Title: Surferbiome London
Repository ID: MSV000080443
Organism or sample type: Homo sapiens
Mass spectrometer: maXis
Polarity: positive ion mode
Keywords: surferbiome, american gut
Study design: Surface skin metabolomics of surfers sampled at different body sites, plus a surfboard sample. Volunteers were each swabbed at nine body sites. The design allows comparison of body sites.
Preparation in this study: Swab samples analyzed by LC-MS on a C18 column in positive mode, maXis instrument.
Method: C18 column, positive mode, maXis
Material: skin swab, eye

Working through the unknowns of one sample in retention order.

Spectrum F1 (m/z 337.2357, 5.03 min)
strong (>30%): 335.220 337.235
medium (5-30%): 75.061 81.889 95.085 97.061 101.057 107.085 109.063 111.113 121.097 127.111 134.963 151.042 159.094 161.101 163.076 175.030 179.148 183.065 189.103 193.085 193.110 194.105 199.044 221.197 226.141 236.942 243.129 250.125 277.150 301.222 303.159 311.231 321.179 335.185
Best ion formula, uncertain: C18H34NaO4+.

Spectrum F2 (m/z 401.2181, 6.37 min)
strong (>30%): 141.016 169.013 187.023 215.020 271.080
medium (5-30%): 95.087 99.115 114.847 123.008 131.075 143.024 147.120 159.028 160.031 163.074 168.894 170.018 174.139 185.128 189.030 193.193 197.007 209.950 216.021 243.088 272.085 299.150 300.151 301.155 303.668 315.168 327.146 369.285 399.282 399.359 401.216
Ion C20H33O8+, likely [M+H]+ of C20H32O8; structure open. Confidence 0.76.
Ranked candidates for C20H32O8 [M+H]+: 2,3-bis(2-hexoxy-2-oxoethyl)but-2-enedioic acid, CCCCCCOC(=O)CC(C(=O)O)=C(CC(=O)OCCCCCC)C(=O)O (29%); CC(C)(C)OC(=O)CC1(C(=O)OC(C)(C)C)OC(=O)CC1C(=O)OC(C)(C)C (6%); other (65%)

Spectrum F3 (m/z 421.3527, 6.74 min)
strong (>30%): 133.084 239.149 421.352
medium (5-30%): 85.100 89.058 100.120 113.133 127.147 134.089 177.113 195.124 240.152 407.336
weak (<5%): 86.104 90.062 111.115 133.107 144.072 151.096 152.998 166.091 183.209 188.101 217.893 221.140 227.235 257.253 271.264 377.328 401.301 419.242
Ion C23H49O6+, likely [M+H]+ of C23H48O6; structure open. A better scan would help confirm this. Confidence 0.85.
Ranked candidates for C23H48O6 [M+H]+: 2-[2-[2-[2-(2-tridecoxyethoxy)ethoxy]ethoxy]ethoxy]ethanol, CCCCCCCCCCCCCOCCOCCOCCOCCOCCO (40%); CCCCCCCOCCOCCOCCOCCOCCOCCCCCC (4%); other (56%)

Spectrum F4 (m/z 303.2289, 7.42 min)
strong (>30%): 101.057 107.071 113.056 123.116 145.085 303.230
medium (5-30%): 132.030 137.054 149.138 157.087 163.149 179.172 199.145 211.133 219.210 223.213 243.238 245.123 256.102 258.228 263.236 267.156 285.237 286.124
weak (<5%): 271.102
By mass alone: 123.116 C9H15+.

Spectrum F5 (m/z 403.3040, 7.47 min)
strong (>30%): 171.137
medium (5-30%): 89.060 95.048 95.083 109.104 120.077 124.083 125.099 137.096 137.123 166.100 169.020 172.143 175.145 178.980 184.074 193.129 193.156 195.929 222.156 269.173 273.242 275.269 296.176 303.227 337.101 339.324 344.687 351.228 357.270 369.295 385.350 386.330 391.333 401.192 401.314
Best ion formula, uncertain: C22H43O6+. A better scan would help confirm this. Confidence 0.87.
Ranked candidates for C22H42O6 [M+H]+: Triethylene glycol bis(2-ethylhexanoate), CCCCC(CC)C(=O)OCCOCCOCCOC(=O)C(CC)CCCC (11%); 2-[2-[2-(2-ethylhexanoyloxy)ethoxy]ethoxy]ethyl octanoate, CCCCCCCC(=O)OCCOCCOCCOC(=O)C(CC)CCCC (4%); 2-[2-(2-octanoyloxyethoxy)ethoxy]ethyl octanoate, CCCCCCCC(=O)OCCOCCOCCOC(=O)CCCCCCC (3%); CC(C)CCCCC(=O)OCCOCCOCCOC(=O)CCCCC(C)C (3%); other (79%)

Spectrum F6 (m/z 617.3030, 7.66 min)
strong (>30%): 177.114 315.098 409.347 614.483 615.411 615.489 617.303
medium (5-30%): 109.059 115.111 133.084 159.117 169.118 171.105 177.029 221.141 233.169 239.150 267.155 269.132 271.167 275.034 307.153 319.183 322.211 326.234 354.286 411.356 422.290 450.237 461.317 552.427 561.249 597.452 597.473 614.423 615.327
By mass alone: 159.117 C12H15+.

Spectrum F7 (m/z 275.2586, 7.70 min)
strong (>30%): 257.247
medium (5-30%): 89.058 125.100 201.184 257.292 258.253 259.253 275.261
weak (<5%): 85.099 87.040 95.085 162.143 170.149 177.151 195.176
Neutral losses: H2O to 257.247. Ion C16H35O3+, likely [M+H]+ of C16H34O3; structure open. Confidence 0.81.

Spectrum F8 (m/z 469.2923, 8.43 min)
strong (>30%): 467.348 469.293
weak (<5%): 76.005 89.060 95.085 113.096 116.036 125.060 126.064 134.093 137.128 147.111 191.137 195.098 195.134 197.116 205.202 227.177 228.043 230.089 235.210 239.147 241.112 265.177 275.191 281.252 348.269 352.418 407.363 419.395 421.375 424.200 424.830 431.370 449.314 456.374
Best ion formula, uncertain: C27H42NaO5+. This ion alone may not settle the call.

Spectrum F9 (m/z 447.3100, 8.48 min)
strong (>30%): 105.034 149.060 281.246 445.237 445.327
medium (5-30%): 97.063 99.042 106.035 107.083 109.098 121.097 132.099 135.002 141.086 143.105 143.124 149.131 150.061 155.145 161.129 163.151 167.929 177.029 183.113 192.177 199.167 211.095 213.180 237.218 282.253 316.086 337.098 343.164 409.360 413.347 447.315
Best ion formula, uncertain: C27H43O5+.
